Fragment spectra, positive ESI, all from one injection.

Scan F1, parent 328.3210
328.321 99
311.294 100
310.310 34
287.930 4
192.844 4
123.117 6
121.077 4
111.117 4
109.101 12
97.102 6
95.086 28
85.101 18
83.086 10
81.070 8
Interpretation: Likely NAE 18:0, CCCCCCCCCCCCCCCCCC(=O)NCCO or a close isomer (C20H41NO2, [M+H]+). tR 11.5 min.
Peak assignments: 81.070 = C6H9+ | 83.086 = C6H11+ | 85.101 = C6H13+ | 95.086 = C7H11+ | 97.102 = C7H13+ | 109.101 = C8H13+ | 111.117 = C8H15+ | 123.117 = C9H15+ | 310.310 = C20H40NO+ loss of H2O | 311.294 = C20H39O2+ loss of NH3 | 328.321 = C20H42NO2+ precursor
Possible structures for C20H41NO2 [M+H]+ (probability): NAE 18:0, CCCCCCCCCCCCCCCCCC(=O)NCCO: 82% | other: 18%

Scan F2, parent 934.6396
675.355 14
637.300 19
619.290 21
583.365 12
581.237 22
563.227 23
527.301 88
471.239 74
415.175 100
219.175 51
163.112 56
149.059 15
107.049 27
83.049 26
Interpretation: Likely CC(C)(C)c1cc(CCC(=O)OCC(CO)(COC(=O)CCc2cc(C(C)(C)C)c(O)c(C(C)(C)C)c2)COC(=O)CCc2cc(C(C)(C)C)c(O)c(C(C)(C)C)c2)cc(C(C)(C)C)c1O (C56H84O10, [M+NH4]+). tR 11.9 min.
Peak assignments: 83.049 = C5H7O+ | 107.049 = C7H7O+ hydroxybenzyl | 149.059 = C9H9O2+ | 163.112 = C11H15O+ | 219.175 = C15H23O+ | 415.175 = C23H27O7+ | 471.239 = C27H35O7+ | 527.301 = C31H43O7+ | 581.237 = C32H37O10+ | 637.300 = C36H45O10+
Possible structures for C56H84O10 [M+NH4]+ (probability): CC(C)(C)c1cc(CCC(=O)OCC(CO)(COC(=O)CCc2cc(C(C)(C)C)c(O)c(C(C)(C)C)c2)COC(=O)CCc2cc(C(C)(C)C)c(O)c(C(C)(C)C)c2)cc(C(C)(C)C)c1O: 74% | other: 26%

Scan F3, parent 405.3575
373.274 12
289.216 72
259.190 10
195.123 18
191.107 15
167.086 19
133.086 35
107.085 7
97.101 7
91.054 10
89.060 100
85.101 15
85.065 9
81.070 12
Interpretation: Likely formula C23H48O5 ([M+H]+, ion C23H49O5+). Class: Organooxygen compounds. tR 11.6 min.
Peak assignments: 81.070 = C6H9+ | 85.065 = C5H9O+ | 85.101 = C6H13+ | 91.054 = C7H7+ | 97.101 = C7H13+ | 107.085 = C8H11+ | 195.123 = C8H19O5+
Possible structures for C23H48O5 [M+H]+ (probability): 2-[2-[2-(2-pentadecoxyethoxy)ethoxy]ethoxy]ethanol, CCCCCCCCCCCCCCCOCCOCCOCCOCCO: 44% | CC(C)CCCC(C)CCCC(C)CCOCCOCCOCCOCCO: 6% | other: 50%

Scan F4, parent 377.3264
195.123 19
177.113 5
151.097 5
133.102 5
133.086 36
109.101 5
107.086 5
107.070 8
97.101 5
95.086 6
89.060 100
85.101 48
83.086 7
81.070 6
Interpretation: Tentatively 2-[2-[2-(2-tridecoxyethoxy)ethoxy]ethoxy]ethanol, CCCCCCCCCCCCCOCCOCCOCCOCCO or a related isomer (C21H44O5, [M+H]+). tR 11.1 min.
Peak assignments: 81.070 = C6H9+ | 83.086 = C6H11+ | 85.101 = C6H13+ | 95.086 = C7H11+ | 97.101 = C7H13+ | 107.070 = C4H11O3+ | 107.086 = C8H11+ | 109.101 = C8H13+ | 133.102 = C10H13+ | 151.097 = C6H15O4+ | 195.123 = C8H19O5+
Possible structures for C21H44O5 [M+H]+ (probability): 2-[2-[2-(2-tridecoxyethoxy)ethoxy]ethoxy]ethanol, CCCCCCCCCCCCCOCCOCCOCCOCCO: 60% | other: 40%

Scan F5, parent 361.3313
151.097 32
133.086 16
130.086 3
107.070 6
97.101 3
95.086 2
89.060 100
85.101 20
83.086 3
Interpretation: Likely 2-[2-(2-pentadecoxyethoxy)ethoxy]ethanol, CCCCCCCCCCCCCCCOCCOCCOCCO or a close isomer (C21H44O4, [M+H]+). tR 11.6 min.
Peak assignments: 85.101 = C6H13+ | 107.070 = C4H11O3+ | 151.097 = C6H15O4+
Possible structures for C21H44O4 [M+H]+ (probability): 2-[2-(2-pentadecoxyethoxy)ethoxy]ethanol, CCCCCCCCCCCCCCCOCCOCCOCCO: 74% | other: 26%

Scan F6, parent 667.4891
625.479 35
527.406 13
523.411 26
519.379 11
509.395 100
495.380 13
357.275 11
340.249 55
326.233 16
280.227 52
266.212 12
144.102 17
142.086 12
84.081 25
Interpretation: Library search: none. Ranked ion formulas (unconfirmed): C37H67N2O8+, score 0.34. Mass differences fit C2H2O to 625.479. By mass alone: 144.102 C7H14NO2+, 142.086 C7H12NO2+, 84.081 C5H10N+. tR 11.3 min.

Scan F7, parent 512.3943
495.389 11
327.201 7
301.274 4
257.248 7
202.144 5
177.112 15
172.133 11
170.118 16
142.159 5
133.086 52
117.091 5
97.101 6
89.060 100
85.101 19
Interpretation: Ion formula probably C29H54NO6+. tR 10.9 min.
Peak assignments: 85.101 = C6H13+ | 97.101 = C7H13+ | 117.091 = C6H13O2+ | 142.159 = C9H20N+ | 170.118 = C9H16NO2+ | 172.133 = C9H18NO2+ | 202.144 = C10H20NO3+ | 257.248 = C16H33O2+ | 301.274 = C18H37O3+

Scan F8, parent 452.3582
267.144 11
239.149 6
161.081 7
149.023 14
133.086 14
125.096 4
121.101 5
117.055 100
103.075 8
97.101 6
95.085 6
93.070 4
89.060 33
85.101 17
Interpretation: Tentatively CCCCCCCCCCCCOCCOCCOCCOCCOCC(=O)OC or a related isomer (C23H46O7, [M+NH4]+). Class: Carboxylic acids and derivatives. tR 11.2 min.
Peak assignments: 85.101 = C6H13+ | 89.060 = C4H9O2+ | 93.070 = C7H9+ | 95.085 = C7H11+ | 97.101 = C7H13+ | 103.075 = C5H11O2+ | 117.055 = C5H9O3+ | 121.101 = C9H13+ | 125.096 = C8H13O+ | 133.086 = C6H13O3+ | 161.081 = C7H13O4+ | 239.149 = C10H23O6+ | 267.144 = C11H23O7+
Possible structures for C23H46O7 [M+NH4]+ (probability): CCCCCCCCCCCCOCCOCCOCCOCCOCC(=O)OC: 59% | other: 41%

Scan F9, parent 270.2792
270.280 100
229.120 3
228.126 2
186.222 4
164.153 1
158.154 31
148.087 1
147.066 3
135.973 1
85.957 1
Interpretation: Composition C17H36NO+; not identified further. A better scan would help confirm this. tR 11.3 min.
Peak assignments: 158.154 = C9H20NO+ | 186.222 = C12H28N+ loss of C5H8O | 270.280 = C17H36NO+ precursor

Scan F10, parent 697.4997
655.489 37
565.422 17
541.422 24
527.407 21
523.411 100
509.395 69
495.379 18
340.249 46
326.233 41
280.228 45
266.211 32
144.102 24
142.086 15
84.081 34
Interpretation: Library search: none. Ranked ion formulas (unconfirmed): C38H69N2O9+, score 0.61. Assuming C38H69N2O9+: fragment formulas: 655.489 C36H67N2O8+, 565.422 C32H57N2O6+, 541.422 C30H57N2O6+, 527.407 C29H55N2O6+, 523.411 C30H55N2O5+, 509.395 C29H53N2O5+, 495.379 C28H51N2O5+, 340.249 C19H34NO4+, 326.233 C18H32NO4+, 280.228 C17H30NO2+, 266.211 C16H28NO2+, 144.102 C7H14NO2+, 142.086 C7H12NO2+, 84.081 C5H10N+. Mass differences fit C2H2O to 655.489. tR 11.1 min.

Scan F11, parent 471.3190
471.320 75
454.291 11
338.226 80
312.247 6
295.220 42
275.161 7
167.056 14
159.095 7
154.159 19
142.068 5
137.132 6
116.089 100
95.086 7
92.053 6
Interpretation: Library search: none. Formula: undetermined. By mass alone: 154.159 C10H20N+, 137.132 C10H17+, 95.086 C7H11+. tR 10.5 min.

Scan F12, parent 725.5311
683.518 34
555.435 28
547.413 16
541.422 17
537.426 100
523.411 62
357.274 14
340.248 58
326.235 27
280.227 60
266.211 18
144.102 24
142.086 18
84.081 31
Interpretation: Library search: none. Formula: undetermined. By mass alone: 144.102 C7H14NO2+, 142.086 C7H12NO2+, 84.081 C5H10N+. tR 11.4 min.

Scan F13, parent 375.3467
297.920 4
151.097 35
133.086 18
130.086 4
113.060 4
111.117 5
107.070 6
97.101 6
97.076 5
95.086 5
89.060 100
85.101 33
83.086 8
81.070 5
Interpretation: Tentatively 2-[2-(2-hexadecoxyethoxy)ethoxy]ethanol, CCCCCCCCCCCCCCCCOCCOCCOCCO or a related isomer (C22H46O4, [M+H]+). tR 11.9 min.
Peak assignments: 81.070 = C6H9+ | 83.086 = C6H11+ | 85.101 = C6H13+ | 95.086 = C7H11+ | 97.101 = C7H13+ | 107.070 = C4H11O3+ | 111.117 = C8H15+ | 151.097 = C6H15O4+
Possible structures for C22H46O4 [M+H]+ (probability): 2-[2-(2-hexadecoxyethoxy)ethoxy]ethanol, CCCCCCCCCCCCCCCCOCCOCCOCCO: 70% | other: 30%

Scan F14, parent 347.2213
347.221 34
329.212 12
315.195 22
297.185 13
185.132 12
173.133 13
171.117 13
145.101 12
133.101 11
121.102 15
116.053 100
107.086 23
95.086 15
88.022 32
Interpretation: Ion formula probably C21H31O4+. tR 10.6 min.
Peak assignments: 95.086 = C7H11+ | 107.086 = C8H11+ | 121.102 = C9H13+ | 133.101 = C10H13+ | 145.101 = C11H13+ | 171.117 = C13H15+ | 173.133 = C13H17+ | 185.132 = C14H17+ | 297.185 = C20H25O2+ loss of CH6O2 | 315.195 = C20H27O3+ loss of CH4O | 329.212 = C21H29O3+ loss of H2O | 347.221 = C21H31O4+ precursor

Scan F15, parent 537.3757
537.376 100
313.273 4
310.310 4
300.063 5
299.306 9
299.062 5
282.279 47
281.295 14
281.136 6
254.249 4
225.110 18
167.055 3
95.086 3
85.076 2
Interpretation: Composition C29H54NaO7+; not identified further. Another ion of the same compound would help confirm this. tR 12.0 min.

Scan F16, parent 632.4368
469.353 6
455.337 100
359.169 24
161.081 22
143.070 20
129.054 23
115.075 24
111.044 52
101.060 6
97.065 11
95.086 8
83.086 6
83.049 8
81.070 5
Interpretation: Tentatively CCCCCCCCCCCCCCCC(=O)OCC(COC(=O)CCCCC(=O)OC)OC(=O)CCCCC(=O)OC or a related isomer (C33H58O10, [M+NH4]+). tR 11.9 min.
Peak assignments: 81.070 = C6H9+ | 83.049 = C5H7O+ | 83.086 = C6H11+ | 95.086 = C7H11+ | 97.065 = C6H9O+ | 101.060 = C5H9O2+ | 111.044 = C6H7O2+ | 115.075 = C6H11O2+ | 129.054 = C6H9O3+ | 143.070 = C7H11O3+ | 161.081 = C7H13O4+ | 359.169 = C17H27O8+ | 455.337 = C26H47O6+ | 469.353 = C27H49O6+
Possible structures for C33H58O10 [M+NH4]+ (probability): CCCCCCCCCCCCCCCC(=O)OCC(COC(=O)CCCCC(=O)OC)OC(=O)CCCCC(=O)OC: 13% | C=C(CCCCCCCCCCCCCC)OOCC(COC(=O)CCCCC(=O)OC)OC(=O)CCCCC(=O)OC: 7% | other: 80%

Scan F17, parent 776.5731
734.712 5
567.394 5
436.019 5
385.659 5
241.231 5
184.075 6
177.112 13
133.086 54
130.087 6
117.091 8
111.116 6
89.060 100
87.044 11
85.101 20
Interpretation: Likely formula C38H78O14 ([M+NH4]+, ion C38H82NO14+). Class: Organooxygen compounds. tR 10.8 min.
Peak assignments: 85.101 = C6H13+ | 87.044 = C4H7O2+ | 89.060 = C4H9O2+ | 111.116 = C8H15+ | 117.091 = C6H13O2+ | 133.086 = C6H13O3+ | 177.112 = C8H17O4+
Possible structures for C38H78O14 [M+NH4]+ (probability): CCCCCCCCCCCCOCCOCCOCCOCCOCCOCCOCCOCCOCCOCCOCCOCCOCCO: 30% | other: 70%

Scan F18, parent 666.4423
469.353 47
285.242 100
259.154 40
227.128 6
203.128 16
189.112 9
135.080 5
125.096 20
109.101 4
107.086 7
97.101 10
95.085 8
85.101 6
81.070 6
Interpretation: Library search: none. Ranked ion formulas (unconfirmed): C33H64NO12+, score 0.74. The first would be C33H60O12 as [M+NH4]+. Assuming C33H64NO12+: main product ions: 469.353 C27H49O6+, 285.242 C17H33O3+, 259.154 C13H23O5+, 227.128 C12H19O4+, 203.128 C10H19O4+, 189.112 C9H17O4+, 135.080 C9H11O+, 125.096 C8H13O+, 109.101 C8H13+, 107.086 C8H11+, 97.101 C7H13+, 95.085 C7H11+, 85.101 C6H13+, 81.070 C6H9+. tR 11.0 min.

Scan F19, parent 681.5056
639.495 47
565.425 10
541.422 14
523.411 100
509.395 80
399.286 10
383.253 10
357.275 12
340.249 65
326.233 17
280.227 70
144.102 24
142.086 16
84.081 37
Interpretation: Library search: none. Ranked ion formulas (unconfirmed): C38H69N2O8+, score 0.29. Mass differences fit C2H2O to 639.495. By mass alone: 144.102 C7H14NO2+, 142.086 C7H12NO2+, 84.081 C5H10N+. tR 11.4 min.

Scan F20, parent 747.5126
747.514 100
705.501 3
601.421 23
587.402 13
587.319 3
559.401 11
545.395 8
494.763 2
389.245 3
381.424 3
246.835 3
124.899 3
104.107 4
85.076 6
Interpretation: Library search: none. Formula: undetermined. Mass differences fit C2H2O to 705.501. By mass alone: 104.107 C5H14NO+, 85.076 C4H9N2+. tR 11.4 min.

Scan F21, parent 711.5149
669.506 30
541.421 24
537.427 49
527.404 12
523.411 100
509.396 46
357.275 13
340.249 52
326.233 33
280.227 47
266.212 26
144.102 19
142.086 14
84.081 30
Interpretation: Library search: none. Ranked ion formulas (unconfirmed): C39H71N2O9+, score 0.73. Assuming C39H71N2O9+: peaks explained: 669.506 C37H69N2O8+, 541.421 C30H57N2O6+, 537.427 C31H57N2O5+, 523.411 C30H55N2O5+, 509.396 C29H53N2O5+, 357.275 C19H37N2O4+, 340.249 C19H34NO4+, 326.233 C18H32NO4+, 280.227 C17H30NO2+, 266.212 C16H28NO2+, 144.102 C7H14NO2+, 142.086 C7H12NO2+, 84.081 C5H10N+. Mass differences fit C2H2O to 669.506. tR 11.2 min.

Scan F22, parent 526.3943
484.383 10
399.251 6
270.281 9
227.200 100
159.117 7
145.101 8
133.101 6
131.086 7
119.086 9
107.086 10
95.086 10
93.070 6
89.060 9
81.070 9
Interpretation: Likely formula C26H52O9 ([M+NH4]+, ion C26H56NO9+). A better scan would help confirm this. tR 10.7 min.
Peak assignments: 81.070 = C6H9+ | 89.060 = C4H9O2+ | 93.070 = C7H9+ | 95.086 = C7H11+ | 107.086 = C8H11+ | 119.086 = C9H11+ | 131.086 = C10H11+ | 133.101 = C10H13+ | 145.101 = C11H13+ | 159.117 = C12H15+ | 227.200 = C14H27O2+
Possible structures for C26H52O9 [M+NH4]+ (probability): CCCCCCCCCCCCOCCOCCOCCOCCOCCOCCOCC(=O)O: 15% | other: 85%

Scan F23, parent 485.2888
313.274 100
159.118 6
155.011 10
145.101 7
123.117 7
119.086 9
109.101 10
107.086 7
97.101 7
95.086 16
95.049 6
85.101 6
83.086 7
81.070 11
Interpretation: Likely the lipid LPG 16:0 (C22H45O9P, [M+H]+). tR 10.6 min.
Peak assignments: 81.070 = C6H9+ | 83.086 = C6H11+ | 85.101 = C6H13+ | 95.049 = C6H7O+ | 95.086 = C7H11+ | 97.101 = C7H13+ | 107.086 = C8H11+ | 109.101 = C8H13+ | 119.086 = C9H11+ | 123.117 = C9H15+ | 145.101 = C11H13+ | 155.011 = C3H8O5P+ | 159.118 = C12H15+ | 313.274 = C19H37O3+

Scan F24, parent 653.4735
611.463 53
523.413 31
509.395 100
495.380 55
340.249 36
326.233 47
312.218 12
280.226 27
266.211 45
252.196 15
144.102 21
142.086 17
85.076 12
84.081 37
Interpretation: Ion formula probably C36H65N2O8+. tR 11.2 min.
Peak assignments: 84.081 = C5H10N+ | 85.076 = C4H9N2+ | 142.086 = C7H12NO2+ | 144.102 = C7H14NO2+ | 252.196 = C15H26NO2+ | 266.211 = C16H28NO2+ | 280.226 = C17H30NO2+ | 312.218 = C17H30NO4+ | 326.233 = C18H32NO4+ | 340.249 = C19H34NO4+ | 495.380 = C28H51N2O5+ | 509.395 = C29H53N2O5+ | 611.463 = C34H63N2O7+ loss of C2H2O

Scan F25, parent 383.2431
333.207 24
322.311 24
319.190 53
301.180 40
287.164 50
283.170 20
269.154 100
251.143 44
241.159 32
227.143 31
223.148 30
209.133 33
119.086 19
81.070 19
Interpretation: Ion formula probably C21H35O6+. tR 10.5 min.
Peak assignments: 81.070 = C6H9+ | 119.086 = C9H11+ | 209.133 = C16H17+ | 251.143 = C18H19O+ | 269.154 = C18H21O2+ | 283.170 = C19H23O2+ | 287.164 = C18H23O3+ loss of C3H12O3 | 301.180 = C19H25O3+ loss of C2H10O3 | 319.190 = C19H27O4+ loss of C2H8O2 | 333.207 = C20H29O4+ loss of CH6O2

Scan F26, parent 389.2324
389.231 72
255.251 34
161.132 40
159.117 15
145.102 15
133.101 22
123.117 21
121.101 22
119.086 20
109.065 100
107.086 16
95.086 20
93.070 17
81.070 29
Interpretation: Likely formula C23H32O5 ([M+H]+, ion C23H33O5+). tR 10.8 min.
Peak assignments: 81.070 = C6H9+ | 93.070 = C7H9+ | 95.086 = C7H11+ | 107.086 = C8H11+ | 109.065 = C7H9O+ | 119.086 = C9H11+ | 121.101 = C9H13+ | 123.117 = C9H15+ | 133.101 = C10H13+ | 145.102 = C11H13+ | 159.117 = C12H15+ | 161.132 = C12H17+ | 389.231 = C23H33O5+ precursor

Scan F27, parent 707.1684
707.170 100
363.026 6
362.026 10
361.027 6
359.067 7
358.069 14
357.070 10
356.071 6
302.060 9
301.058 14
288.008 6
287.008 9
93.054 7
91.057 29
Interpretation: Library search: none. Formula: undetermined. By mass alone: 93.054 C3H9O3+. tR 12.0 min.

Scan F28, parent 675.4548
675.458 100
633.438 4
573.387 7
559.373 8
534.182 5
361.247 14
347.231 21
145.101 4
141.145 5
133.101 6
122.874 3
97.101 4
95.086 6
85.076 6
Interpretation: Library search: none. Formula: undetermined. By mass alone: 145.101 C11H13+, 133.101 C10H13+, 97.101 C7H13+, 95.086 C7H11+, 85.076 C4H9N2+. tR 11.1 min.

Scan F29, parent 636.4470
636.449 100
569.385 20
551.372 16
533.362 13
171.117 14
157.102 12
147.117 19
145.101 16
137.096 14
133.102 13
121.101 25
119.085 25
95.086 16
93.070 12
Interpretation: Ion formula probably C36H62NO8+. tR 11.2 min.
Peak assignments: 93.070 = C7H9+ | 95.086 = C7H11+ | 119.085 = C9H11+ | 121.101 = C9H13+ | 133.102 = C10H13+ | 137.096 = C9H13O+ | 145.101 = C11H13+ | 147.117 = C11H15+ | 157.102 = C12H13+ | 171.117 = C13H15+ | 533.362 = C35H49O4+ | 551.372 = C35H51O5+ loss of CH11NO3 | 569.385 = C35H53O6+ loss of CH9NO2 | 636.449 = C36H62NO8+ precursor

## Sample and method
Source given for the study: environmental samples
MS platform: Q Exactive
Preparation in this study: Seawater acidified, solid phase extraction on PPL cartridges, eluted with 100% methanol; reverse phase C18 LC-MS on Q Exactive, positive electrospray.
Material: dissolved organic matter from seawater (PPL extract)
Extract: solid phase extraction (PPL), methanol
Method: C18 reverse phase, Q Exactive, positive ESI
Study: Lab ETNP 2017 and 2018
Tags: DOM, marine metabolomes
Accession: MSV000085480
